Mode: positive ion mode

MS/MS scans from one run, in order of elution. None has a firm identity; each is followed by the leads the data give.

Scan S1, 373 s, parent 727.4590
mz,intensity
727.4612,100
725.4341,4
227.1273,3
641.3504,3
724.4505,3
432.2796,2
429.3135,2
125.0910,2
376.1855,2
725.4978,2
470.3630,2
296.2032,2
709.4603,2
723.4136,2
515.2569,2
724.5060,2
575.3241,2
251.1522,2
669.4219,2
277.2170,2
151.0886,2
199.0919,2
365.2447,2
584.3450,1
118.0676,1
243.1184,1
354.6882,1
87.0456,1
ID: Ion formula probably C39H67O12+. This scan alone may not settle the call.

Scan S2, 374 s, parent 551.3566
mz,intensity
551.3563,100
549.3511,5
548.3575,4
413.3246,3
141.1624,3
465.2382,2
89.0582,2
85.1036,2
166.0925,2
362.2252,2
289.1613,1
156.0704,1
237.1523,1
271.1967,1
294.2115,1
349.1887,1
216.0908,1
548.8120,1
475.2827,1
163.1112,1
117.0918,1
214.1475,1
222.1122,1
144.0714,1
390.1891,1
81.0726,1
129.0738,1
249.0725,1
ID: Ion formula probably C29H52NaO8+. This ion alone may not settle the call.

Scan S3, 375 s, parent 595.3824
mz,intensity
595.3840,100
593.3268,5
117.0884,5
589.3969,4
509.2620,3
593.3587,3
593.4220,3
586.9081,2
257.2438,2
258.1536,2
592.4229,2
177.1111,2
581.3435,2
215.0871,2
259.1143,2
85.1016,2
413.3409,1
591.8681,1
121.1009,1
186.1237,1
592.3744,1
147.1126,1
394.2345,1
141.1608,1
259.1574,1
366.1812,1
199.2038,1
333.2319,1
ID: Ion formula probably C33H55O9+. This scan alone may not settle the call.

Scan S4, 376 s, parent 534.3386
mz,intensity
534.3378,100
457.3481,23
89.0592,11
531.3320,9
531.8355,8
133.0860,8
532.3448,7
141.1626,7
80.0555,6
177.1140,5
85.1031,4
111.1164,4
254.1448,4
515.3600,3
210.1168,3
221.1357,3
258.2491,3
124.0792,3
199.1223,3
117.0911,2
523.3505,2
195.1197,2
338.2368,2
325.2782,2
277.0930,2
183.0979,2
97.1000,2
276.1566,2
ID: Fragments with one fitting formula: 133.0860 C6H13O3+, 117.0911 C6H13O2+, 111.1164 C8H15+, 89.0592 C4H9O2+. Commonly read as 133.0860 (polyethylene glycol unit), 89.0592 (polyethylene glycol unit), though other structures fit.

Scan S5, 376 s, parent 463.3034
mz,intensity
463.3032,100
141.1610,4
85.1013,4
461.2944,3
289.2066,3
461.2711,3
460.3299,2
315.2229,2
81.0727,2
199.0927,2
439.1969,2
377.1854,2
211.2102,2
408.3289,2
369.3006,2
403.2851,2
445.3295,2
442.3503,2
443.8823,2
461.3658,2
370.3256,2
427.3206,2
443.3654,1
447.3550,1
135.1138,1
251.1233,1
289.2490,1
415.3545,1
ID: Ion formula probably C25H44NaO6+. This ion alone may not settle the call.

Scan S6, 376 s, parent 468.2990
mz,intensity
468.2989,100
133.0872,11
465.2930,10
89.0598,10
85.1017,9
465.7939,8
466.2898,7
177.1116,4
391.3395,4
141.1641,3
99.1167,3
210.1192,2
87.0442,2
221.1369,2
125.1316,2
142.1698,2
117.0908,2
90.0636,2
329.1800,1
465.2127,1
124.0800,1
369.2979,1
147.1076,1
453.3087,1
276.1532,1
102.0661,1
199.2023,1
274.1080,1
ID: Fragments with one fitting formula: 141.1641 C10H21+, 125.1316 C9H17+, 117.0908 C6H13O2+, 102.0661 C3H8N3O+, 99.1167 C7H15+, 89.0598 C4H9O2+, 87.0442 C4H7O2+, 85.1017 C6H13+. Commonly read as 89.0598 (polyethylene glycol unit), though other structures fit.

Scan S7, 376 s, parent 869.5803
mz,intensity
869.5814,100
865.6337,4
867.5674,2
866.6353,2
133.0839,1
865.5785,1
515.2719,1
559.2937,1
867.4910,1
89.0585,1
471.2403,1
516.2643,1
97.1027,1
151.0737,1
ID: Ion formula probably C42H86NaO16+. This ion alone may not settle the call.

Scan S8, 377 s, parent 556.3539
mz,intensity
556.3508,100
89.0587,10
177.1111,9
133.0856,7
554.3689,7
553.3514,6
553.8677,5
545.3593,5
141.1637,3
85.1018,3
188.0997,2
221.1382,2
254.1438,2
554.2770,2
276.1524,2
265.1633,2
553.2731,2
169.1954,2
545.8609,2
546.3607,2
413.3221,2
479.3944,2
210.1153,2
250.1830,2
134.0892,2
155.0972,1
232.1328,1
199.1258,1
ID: Fragments with one fitting formula: 169.1954 C12H25+, 141.1637 C10H21+, 133.0856 C6H13O3+. Commonly read as 133.0856 (polyethylene glycol unit), though other structures fit.

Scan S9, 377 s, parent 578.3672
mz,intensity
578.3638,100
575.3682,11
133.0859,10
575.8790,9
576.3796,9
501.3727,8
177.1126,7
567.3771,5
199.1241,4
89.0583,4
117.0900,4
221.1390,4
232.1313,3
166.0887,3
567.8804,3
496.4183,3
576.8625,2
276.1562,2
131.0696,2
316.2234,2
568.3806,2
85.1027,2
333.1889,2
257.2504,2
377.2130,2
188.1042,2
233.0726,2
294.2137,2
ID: Fragments with one fitting formula: 133.0859 C6H13O3+. Commonly read as 133.0859 (polyethylene glycol unit), though other structures fit.

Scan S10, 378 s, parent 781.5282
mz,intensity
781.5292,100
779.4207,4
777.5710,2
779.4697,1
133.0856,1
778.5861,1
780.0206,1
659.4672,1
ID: Ion formula probably C38H78NaO14+. This ion alone may not settle the call.

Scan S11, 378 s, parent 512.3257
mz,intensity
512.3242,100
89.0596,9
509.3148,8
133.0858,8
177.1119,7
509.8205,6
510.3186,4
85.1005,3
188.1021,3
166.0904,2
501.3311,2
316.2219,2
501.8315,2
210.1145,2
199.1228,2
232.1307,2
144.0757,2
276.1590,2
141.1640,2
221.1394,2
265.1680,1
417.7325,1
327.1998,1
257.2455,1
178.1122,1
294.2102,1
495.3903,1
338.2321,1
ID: Fragments with one fitting formula: 144.0757 C5H10N3O2+, 141.1640 C10H21+, 133.0858 C6H13O3+, 89.0596 C4H9O2+, 85.1005 C6H13+. Commonly read as 133.0858 (polyethylene glycol unit), 89.0596 (polyethylene glycol unit), though other structures fit.

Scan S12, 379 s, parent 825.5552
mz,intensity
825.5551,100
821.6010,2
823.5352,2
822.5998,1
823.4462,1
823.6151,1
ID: Ion formula probably C40H82NaO15+. This ion alone may not settle the call.

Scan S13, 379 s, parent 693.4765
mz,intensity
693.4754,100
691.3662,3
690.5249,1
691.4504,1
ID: Ion formula probably C34H70NaO12+. This ion alone may not settle the call.

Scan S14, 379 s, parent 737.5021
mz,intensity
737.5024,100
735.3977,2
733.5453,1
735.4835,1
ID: Ion formula C36H74NaO13+; adduct and structure open. This ion alone may not settle the call.

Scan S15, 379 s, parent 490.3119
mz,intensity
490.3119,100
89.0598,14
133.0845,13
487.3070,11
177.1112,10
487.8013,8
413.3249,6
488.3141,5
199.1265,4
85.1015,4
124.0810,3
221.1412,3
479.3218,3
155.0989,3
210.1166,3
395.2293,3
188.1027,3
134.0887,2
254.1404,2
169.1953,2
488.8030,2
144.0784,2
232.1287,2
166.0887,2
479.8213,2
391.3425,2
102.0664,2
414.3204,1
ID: Fragments with one fitting formula: 169.1953 C12H25+, 89.0598 C4H9O2+, 85.1015 C6H13+. Commonly read as 89.0598 (polyethylene glycol unit), though other structures fit.

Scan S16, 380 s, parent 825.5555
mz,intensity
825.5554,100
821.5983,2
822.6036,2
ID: Ion formula probably C40H82NaO15+. This ion alone may not settle the call.

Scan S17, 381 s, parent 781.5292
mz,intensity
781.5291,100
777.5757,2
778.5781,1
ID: Ion formula probably C38H78NaO14+. This ion alone may not settle the call.

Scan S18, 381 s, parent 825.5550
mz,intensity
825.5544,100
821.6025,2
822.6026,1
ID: Ion formula probably C40H82NaO15+. This ion alone may not settle the call.

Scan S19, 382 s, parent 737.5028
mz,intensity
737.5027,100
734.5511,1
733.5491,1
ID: Ion formula probably C36H74NaO13+. This scan alone may not settle the call.
